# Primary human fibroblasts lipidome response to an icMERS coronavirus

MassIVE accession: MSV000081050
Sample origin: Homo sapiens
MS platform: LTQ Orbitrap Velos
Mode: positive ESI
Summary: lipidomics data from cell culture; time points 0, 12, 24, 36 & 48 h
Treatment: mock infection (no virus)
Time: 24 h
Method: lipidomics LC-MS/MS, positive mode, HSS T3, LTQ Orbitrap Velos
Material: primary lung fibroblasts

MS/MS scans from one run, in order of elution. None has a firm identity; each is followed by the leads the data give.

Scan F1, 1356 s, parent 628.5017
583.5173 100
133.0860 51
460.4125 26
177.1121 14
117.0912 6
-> Tentative composition C32H70NO10+.

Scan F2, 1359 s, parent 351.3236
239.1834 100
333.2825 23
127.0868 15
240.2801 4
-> Tentative composition C19H39N6+. A better scan would help confirm this. Much of the strong signal is not assigned to this ion.

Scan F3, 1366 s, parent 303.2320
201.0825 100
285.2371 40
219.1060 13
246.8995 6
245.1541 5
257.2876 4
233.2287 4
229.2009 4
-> The ion is C20H31O2+. A better scan would help confirm this. Much of the strong signal is not assigned to this ion.
